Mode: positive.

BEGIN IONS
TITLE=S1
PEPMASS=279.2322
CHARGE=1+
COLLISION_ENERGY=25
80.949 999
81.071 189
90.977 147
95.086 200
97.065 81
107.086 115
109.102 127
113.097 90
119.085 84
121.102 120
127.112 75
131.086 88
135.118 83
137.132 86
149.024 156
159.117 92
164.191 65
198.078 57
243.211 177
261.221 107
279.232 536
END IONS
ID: By mass alone: 135.118 C10H15+, 121.102 C9H13+, 113.097 C7H13O+, 109.102 C8H13+, 107.086 C8H11+, 97.065 C6H9O+, 95.086 C7H11+, 81.071 C6H9+. Formula: undetermined. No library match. The spectrum may be mixed. Retention time: 14.1 min.

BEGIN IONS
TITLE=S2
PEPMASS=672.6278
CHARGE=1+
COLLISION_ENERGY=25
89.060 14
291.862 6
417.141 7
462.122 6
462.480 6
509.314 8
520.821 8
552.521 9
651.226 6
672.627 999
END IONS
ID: Composition C42H83NNaO3+; not identified further. This ion alone may not settle the call. Retention time: 14.2 min.

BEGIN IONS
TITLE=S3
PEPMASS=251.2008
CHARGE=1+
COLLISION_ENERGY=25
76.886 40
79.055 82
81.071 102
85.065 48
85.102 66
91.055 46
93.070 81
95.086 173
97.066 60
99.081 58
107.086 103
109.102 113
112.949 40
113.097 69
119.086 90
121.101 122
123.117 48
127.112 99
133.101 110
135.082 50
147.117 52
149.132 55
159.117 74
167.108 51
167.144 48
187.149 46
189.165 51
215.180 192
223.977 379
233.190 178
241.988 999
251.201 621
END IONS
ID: Composition C16H27O2+; not identified further. Retention time: 14.2 min.

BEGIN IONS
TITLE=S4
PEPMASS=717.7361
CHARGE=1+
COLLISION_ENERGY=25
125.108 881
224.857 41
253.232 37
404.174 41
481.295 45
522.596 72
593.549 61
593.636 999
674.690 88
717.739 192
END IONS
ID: By mass alone: 125.108 C7H13N2+. Tentative formulas, best first: C46H93N4O+ (54% of fragment height). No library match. Retention time: 14.2 min.

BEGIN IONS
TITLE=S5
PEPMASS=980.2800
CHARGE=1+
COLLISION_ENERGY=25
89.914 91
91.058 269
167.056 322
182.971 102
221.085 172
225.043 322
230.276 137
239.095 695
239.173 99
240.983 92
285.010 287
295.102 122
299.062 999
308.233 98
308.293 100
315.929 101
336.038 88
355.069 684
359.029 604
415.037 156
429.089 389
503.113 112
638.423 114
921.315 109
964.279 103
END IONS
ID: Reads as siloxane background ion. Retention time: 14.1 min.

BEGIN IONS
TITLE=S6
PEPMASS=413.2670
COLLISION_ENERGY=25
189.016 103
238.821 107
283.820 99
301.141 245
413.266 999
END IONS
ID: Best ion formula, uncertain: C24H38NaO4+. Retention time: 14.2 min.

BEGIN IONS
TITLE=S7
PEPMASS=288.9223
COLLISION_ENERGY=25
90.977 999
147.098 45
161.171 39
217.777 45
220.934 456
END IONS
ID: Reads as inorganic or metal-containing ion. Retention time: 14.2 min.

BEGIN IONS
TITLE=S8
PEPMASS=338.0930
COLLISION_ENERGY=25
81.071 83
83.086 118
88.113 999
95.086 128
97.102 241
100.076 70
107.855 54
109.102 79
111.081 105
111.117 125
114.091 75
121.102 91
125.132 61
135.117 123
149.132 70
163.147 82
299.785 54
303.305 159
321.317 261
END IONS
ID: By mass alone: 135.117 C10H15+, 121.102 C9H13+, 111.117 C8H15+, 111.081 C7H11O+, 109.102 C8H13+, 100.076 C5H10NO+, 97.102 C7H13+, 95.086 C7H11+, 88.113 C5H14N+, 83.086 C6H11+, 81.071 C6H9+. Tentative formulas, best first: C19H17NO3P+ (68% of fragment height). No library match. The spectrum may be mixed. Retention time: 14.2 min.

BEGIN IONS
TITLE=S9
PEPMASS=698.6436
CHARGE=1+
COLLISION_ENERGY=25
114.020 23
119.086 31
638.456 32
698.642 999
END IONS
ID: Best ion formula, uncertain: C44H85NNaO3+. This ion alone may not settle the call. Retention time: 14.2 min.

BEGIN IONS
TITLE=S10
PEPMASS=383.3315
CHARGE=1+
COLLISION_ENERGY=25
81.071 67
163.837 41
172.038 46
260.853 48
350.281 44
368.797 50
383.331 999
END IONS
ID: Composition C27H43O+; not identified further. This scan alone may not settle the call. Retention time: 14.2 min.

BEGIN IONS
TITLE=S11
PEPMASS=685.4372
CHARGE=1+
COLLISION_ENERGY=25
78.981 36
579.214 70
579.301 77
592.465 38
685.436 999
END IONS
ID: Composition C42H63NaO4P+; not identified further. This ion alone may not settle the call. Retention time: 14.2 min.

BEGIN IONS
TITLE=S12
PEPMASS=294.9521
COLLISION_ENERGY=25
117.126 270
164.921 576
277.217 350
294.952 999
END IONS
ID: Reads as inorganic or metal-containing ion. This scan alone may not settle the call. Retention time: 14.1 min.

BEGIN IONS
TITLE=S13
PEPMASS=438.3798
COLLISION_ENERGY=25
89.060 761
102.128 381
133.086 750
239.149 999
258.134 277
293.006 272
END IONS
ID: Best ion formula, uncertain: C23H52NO6+. This scan alone may not settle the call. Retention time: 14.2 min.

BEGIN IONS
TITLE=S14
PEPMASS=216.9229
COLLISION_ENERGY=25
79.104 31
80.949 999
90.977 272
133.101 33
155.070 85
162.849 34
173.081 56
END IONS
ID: Reads as salt cluster ion (C2H2O4ClNa4+). Retention time: 14.1 min.

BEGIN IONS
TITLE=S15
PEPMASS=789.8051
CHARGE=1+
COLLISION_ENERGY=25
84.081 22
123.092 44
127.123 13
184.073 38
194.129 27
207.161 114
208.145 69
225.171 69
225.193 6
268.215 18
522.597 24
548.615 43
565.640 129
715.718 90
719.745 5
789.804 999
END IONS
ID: By mass alone: 127.123 C7H15N2+, 123.092 C7H11N2+, 84.081 C5H10N+. Often a marker: 84.081 (lysine or pipecolate immonium); isomers are possible. Formula: undetermined. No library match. Retention time: 14.2 min.

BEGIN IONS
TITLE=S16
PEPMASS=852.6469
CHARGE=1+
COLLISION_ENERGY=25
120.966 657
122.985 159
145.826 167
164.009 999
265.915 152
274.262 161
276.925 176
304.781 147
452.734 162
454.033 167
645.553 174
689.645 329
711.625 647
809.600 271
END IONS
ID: Composition C47H92NNaO8P+; not identified further. This ion alone may not settle the call. Retention time: 14.2 min.

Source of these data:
Organism or sample type: Homo sapiens
MS platform: Thermo Q Exactive Orbitrap
Method: positive ion mode
Material: renal cancer cells
Extract: methanol-chloroform lipid extraction
Medium: DMEM with 10% fetal bovine serum
Genotype: STBD1 knockdown (shSTBD1)
Strain: RCC4
Title: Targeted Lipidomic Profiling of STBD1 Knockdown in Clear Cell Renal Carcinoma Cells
